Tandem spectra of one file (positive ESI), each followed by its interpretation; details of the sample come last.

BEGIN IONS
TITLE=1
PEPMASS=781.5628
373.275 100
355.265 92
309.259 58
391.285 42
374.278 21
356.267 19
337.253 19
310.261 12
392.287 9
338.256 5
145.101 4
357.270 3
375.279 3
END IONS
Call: Composition C48H77O8+; not identified further. A better scan would help confirm this. tR 469 s.

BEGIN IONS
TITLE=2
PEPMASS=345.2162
271.058 100
285.195 84 C18H25N2O+
146.059 39 C9H8NO+
241.049 28
345.214 27 C20H29N2O3+ (precursor)
284.201 25 C19H26NO+
219.076 23 C11H11N2O3+
147.054 22 C8H7N2O+
172.038 20 C10H6NO2+
199.087 20
286.197 15
160.069 15
184.073 13 C12H10NO+
161.070 12 C9H9N2O+
END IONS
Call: C20H29N2O3+; most likely C20H28N2O3 as [M+H]+. No structure assigned. A better scan would help confirm this. tR 434 s.

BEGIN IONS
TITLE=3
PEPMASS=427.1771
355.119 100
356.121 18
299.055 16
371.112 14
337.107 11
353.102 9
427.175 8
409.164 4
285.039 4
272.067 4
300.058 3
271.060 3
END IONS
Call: Composition C24H27O7+; not identified further. tR 421 s.

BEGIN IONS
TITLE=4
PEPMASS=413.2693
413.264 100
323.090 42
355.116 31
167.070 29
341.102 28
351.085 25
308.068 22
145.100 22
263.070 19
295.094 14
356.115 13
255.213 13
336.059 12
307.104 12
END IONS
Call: By mass alone: 145.100 C11H13+. Formula: undetermined. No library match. tR 455 s.

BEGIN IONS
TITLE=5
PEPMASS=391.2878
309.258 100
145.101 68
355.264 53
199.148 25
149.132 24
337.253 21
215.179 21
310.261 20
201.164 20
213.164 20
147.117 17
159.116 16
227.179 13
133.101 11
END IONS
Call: Precursor loses 2 H2O to 355.264. By mass alone: 159.116 C12H15+, 149.132 C11H17+, 147.117 C11H15+, 145.101 C11H13+, 133.101 C10H13+. Ranked ion formulas (unconfirmed): C21H43O4S+, score 0.42. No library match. tR 469 s.

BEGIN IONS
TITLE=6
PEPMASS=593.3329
180.102 100 C10H14NO2+
303.170 44 C17H23N2O3+
343.164 14 C19H23N2O4+
181.105 11
304.173 10
344.171 9
468.247 9 C26H34N3O5+
124.075 7 C7H10NO+
END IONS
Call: [M+H]+ of C33H44N4O6; best candidate, uncertain: Urobilinogen, CCC1=C(C)C(Cc2[nH]c(Cc3[nH]c(CC4NC(=O)C(C)=C4CC)c(C)c3CCC(=O)O)c(CCC(=O)O)c2C)NC1=O. Likely class: Tetrapyrroles and derivatives. tR 437 s.
Ranked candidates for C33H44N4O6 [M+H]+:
- Urobilinogen, CCC1=C(C)C(Cc2[nH]c(Cc3[nH]c(CC4NC(=O)C(C)=C4CC)c(C)c3CCC(=O)O)c(CCC(=O)O)c2C)NC1=O (0.69)
- CCC1=C(C)C(Cc2[nH]c(Cc3[nH]c(CC4NC(=O)C(CC)=C4C)c(C)c3CCC(=O)O)c(CCC(=O)O)c2C)NC1=O (0.06)
- not listed (0.25)

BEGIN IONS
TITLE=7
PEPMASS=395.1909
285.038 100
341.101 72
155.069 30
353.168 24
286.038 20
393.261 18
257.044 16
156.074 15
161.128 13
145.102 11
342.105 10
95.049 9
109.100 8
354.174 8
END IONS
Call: By mass alone: 109.100 C8H13+. Formula: undetermined. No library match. tR 513 s.

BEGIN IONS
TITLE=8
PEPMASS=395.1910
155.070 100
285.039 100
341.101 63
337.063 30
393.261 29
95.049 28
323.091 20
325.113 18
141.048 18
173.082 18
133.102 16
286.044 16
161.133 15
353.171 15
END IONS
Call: By mass alone: 155.070 C8H11O3+, 95.049 C6H7O+. Formula: undetermined. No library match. tR 518 s.

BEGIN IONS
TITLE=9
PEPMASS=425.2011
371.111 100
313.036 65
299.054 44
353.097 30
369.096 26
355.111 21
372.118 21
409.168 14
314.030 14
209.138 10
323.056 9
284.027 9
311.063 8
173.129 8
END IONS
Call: Formula: undetermined. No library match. tR 553 s.

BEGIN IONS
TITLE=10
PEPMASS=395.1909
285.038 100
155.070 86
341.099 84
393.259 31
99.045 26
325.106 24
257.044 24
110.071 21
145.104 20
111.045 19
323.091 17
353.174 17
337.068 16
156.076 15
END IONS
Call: By mass alone: 99.045 C5H7O2+. Formula: undetermined. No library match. tR 516 s.

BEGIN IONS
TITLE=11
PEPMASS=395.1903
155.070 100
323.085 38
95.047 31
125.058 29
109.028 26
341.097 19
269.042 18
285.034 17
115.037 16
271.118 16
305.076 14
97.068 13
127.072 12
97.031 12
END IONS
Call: Best ion formula, uncertain: C17H31O10+. Some main peaks are unassigned, so the spectrum may be mixed. tR 540 s.

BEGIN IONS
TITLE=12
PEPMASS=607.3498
317.186 100 C18H25N2O3+
194.117 79 C11H16NO2+
192.102 48 C11H14NO2+
318.188 22
193.107 16
195.121 10
124.074 9
357.179 8 C20H25N2O4+
134.096 5 C9H12N+
358.187 4
166.084 3
END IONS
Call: Best ion formula, uncertain: C34H47N4O6+. tR 417 s.
Ranked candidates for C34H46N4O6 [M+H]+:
- CCC1=C(C)C(Cc2[nH]c(C(C)c3[nH]c(CC4NC(=O)C(C)=C4CC)c(C)c3CCC(=O)O)c(CCC(=O)O)c2C)NC1=O (in silico) (0.12)
- not listed (0.88)

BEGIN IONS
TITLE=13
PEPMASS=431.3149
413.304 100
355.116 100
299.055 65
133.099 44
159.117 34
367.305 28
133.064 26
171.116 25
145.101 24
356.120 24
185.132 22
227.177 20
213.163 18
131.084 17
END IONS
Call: Composition C27H43O4+; not identified further. tR 453 s.

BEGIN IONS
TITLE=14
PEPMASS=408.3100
309.256 100 C23H33+
355.261 96 C24H35O2+
145.100 57 C11H13+
310.260 48
337.253 37 C24H33O+
215.180 24 C16H23+
373.271 23 C24H37O3+
356.266 21
213.161 20 C16H21+
288.097 19
149.136 19
199.147 17 C15H19+
245.152 17
107.085 17 C8H11+
END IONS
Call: [M+NH4]+ of C24H38O4; best candidate, uncertain: 12-Ketolithocholic acid, CC(CCC(=O)O)C1CCC2C3CCC4CC(O)CCC4(C)C3CC(=O)C12C. tR 472 s.
Ranked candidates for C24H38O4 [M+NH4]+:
- 12-Ketolithocholic acid, CC(CCC(=O)O)C1CCC2C3CCC4CC(O)CCC4(C)C3CC(=O)C12C (0.55)
- 7beta-Hydroxy-12-oxo-5beta-cholan-24-oic Acid, CC(CCC(=O)O)C1CCC2C3C(O)CC4CCCCC4(C)C3CC(=O)C12C (0.07)
- 3a,7k-chenodeoxy-cholic-acid, CC(CCC(=O)O)C1CCC2C3C(=O)CC4CC(O)CCC4(C)C3CCC12C (0.06)
- not listed (0.32)

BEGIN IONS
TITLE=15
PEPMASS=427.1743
371.112 100 C20H19O7+
299.055 62 C16H11O6+
427.171 57 C24H27O7+ (precursor)
353.101 43 C20H17O6+
355.116 33 C20H19O6+
372.113 30
300.058 17
272.063 13
323.092 11 C19H15O5+
409.159 11
343.116 10 C19H19O6+
383.106 8
313.069 7 C17H13O6+
384.115 7
END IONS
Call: C24H27O7+; most likely C24H26O7 as [M+H]+. No structure assigned. Likely class: Benzopyrans. tR 561 s.

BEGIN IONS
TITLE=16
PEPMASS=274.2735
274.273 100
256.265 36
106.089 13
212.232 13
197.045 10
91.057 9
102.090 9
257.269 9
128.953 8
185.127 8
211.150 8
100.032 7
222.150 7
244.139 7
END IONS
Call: Best ion formula, uncertain: C16H36NO2+. tR 425 s.

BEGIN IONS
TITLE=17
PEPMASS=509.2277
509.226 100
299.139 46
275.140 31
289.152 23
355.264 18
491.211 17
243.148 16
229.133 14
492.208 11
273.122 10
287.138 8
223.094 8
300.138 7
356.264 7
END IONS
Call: Formula: undetermined. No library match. tR 425 s.

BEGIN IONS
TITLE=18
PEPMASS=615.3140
313.152 100
202.083 53 C10H13NNaO2+
325.151 47
615.315 29 C33H44N4NaO6+ (precursor)
314.155 21
326.154 12
490.231 9
180.101 9 C10H14NO2+
203.085 7
190.085 6 C11H12NO2+
146.057 6 C7H9NNaO+
367.161 4
281.161 4
END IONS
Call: Likely Urobilinogen, CCC1=C(C)C(Cc2[nH]c(Cc3[nH]c(CC4NC(=O)C(C)=C4CC)c(C)c3CCC(=O)O)c(CCC(=O)O)c2C)NC1=O (C33H44N4O6, [M+Na]+). Likely class: Tetrapyrroles and derivatives. tR 444 s.
Ranked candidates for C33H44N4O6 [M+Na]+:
- Urobilinogen, CCC1=C(C)C(Cc2[nH]c(Cc3[nH]c(CC4NC(=O)C(C)=C4CC)c(C)c3CCC(=O)O)c(CCC(=O)O)c2C)NC1=O (0.72)
- CCC1=C(C)C(Cc2[nH]c(Cc3[nH]c(CC4NC(=O)C(CC)=C4C)c(C)c3CCC(=O)O)c(CCC(=O)O)c2C)NC1=O (0.08)
- not listed (0.20)

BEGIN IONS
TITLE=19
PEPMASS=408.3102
357.278 100
355.262 98 C24H35O2+
337.253 81 C24H33O+
356.268 35
213.165 29
135.118 25
173.133 23 C13H17+
358.282 23
319.242 23 C24H31+
229.158 22
215.179 20 C16H23+
373.272 20 C24H37O3+
229.194 19 C17H25+
221.154 19 C14H21O2+
END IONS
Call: Composition C24H42NO4+; not identified further. Likely class: Steroids and steroid derivatives. tR 504 s.

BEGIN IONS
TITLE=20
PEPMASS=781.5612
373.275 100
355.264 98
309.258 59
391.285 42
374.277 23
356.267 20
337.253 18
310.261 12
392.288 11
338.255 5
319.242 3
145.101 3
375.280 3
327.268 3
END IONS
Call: Composition C48H77O8+; not identified further. A better scan would help confirm this. tR 468 s.

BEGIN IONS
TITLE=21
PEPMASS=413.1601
285.040 100 C15H9O6+
355.119 41
286.042 22
339.086 22 C19H15O6+
341.099 17 C19H17O6+
411.190 10
357.093 10 C19H17O7+
411.274 9
143.086 8 C11H11+
118.083 7
225.158 7
297.043 7
321.074 6
297.077 6
END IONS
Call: Best ion formula, uncertain: C23H25O7+. Likely class: Benzopyrans. tR 421 s.

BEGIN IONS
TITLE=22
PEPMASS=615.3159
313.152 100
202.084 58 C10H13NNaO2+
325.152 52
615.316 29 C33H44N4NaO6+ (precursor)
314.156 21
490.229 11
326.153 10
180.101 7 C10H14NO2+
190.083 7
203.087 6
146.057 6 C7H9NNaO+
281.162 4
347.124 3
315.161 3
END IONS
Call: Likely Urobilinogen, CCC1=C(C)C(Cc2[nH]c(Cc3[nH]c(CC4NC(=O)C(C)=C4CC)c(C)c3CCC(=O)O)c(CCC(=O)O)c2C)NC1=O (C33H44N4O6, [M+Na]+). Likely class: Tetrapyrroles and derivatives. tR 445 s.
Ranked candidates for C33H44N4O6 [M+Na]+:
- Urobilinogen, CCC1=C(C)C(Cc2[nH]c(Cc3[nH]c(CC4NC(=O)C(C)=C4CC)c(C)c3CCC(=O)O)c(CCC(=O)O)c2C)NC1=O (0.72)
- CCC1=C(C)C(Cc2[nH]c(Cc3[nH]c(CC4NC(=O)C(CC)=C4C)c(C)c3CCC(=O)O)c(CCC(=O)O)c2C)NC1=O (0.08)
- not listed (0.20)

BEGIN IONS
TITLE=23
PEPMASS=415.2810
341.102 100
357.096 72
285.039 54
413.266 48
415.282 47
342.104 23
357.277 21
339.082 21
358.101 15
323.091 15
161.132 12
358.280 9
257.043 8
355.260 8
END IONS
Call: Composition C24H40NaO4+; not identified further. Some main peaks are unassigned, so the spectrum may be mixed. tR 504 s.

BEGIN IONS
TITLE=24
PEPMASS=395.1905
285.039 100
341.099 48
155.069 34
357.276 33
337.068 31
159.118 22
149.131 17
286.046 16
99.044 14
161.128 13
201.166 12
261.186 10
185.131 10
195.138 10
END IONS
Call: By mass alone: 99.044 C5H7O2+. Formula: undetermined. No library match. tR 509 s.

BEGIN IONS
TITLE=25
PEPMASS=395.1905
155.069 100 C8H11O3+
269.047 34
95.051 34
285.037 19
125.060 17 C7H9O2+
99.045 16
127.075 15 C7H11O2+
141.059 11
325.111 11 C12H21O10+
173.080 10 C8H13O4+
339.084 10
128.955 9
156.071 9
312.058 9
END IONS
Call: Best ion formula, uncertain: C17H31O10+. tR 538 s.

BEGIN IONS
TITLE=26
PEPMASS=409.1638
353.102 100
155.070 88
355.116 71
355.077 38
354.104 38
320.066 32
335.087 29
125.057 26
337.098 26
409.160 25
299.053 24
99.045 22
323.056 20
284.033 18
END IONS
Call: Best ion formula, uncertain: C24H25O6+. tR 525 s.

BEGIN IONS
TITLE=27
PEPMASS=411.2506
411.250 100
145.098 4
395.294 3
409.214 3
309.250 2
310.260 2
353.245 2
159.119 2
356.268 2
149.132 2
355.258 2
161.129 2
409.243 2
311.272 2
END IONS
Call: Best ion formula, uncertain: C24H36NaO4+. A better scan would help confirm this. tR 476 s.

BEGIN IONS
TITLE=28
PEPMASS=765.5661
357.278 100 C24H37O2+
355.263 29 C24H35O2+
358.280 22
373.273 22 C24H37O3+
339.266 15 C24H35O+
337.250 10 C24H33O+
356.265 9
391.284 8 C24H39O4+
375.285 6 C24H39O3+
215.179 5 C16H23+
374.277 4
195.138 4
161.131 4
149.131 4
END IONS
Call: Best ion formula, uncertain: C48H77O7+. tR 464 s.

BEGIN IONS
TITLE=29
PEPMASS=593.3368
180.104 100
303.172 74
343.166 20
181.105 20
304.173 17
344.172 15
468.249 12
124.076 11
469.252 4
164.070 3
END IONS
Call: Composition C33H45N4O6+; not identified further. tR 443 s.

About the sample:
The study covers: Homo sapiens, Rattus norvegicus
Instrument: maXis
Preparation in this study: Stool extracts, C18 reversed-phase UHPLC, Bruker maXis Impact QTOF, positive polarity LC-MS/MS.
Material: stool
Method: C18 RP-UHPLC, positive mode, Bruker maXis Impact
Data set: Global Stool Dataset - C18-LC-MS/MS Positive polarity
Tags: Stool
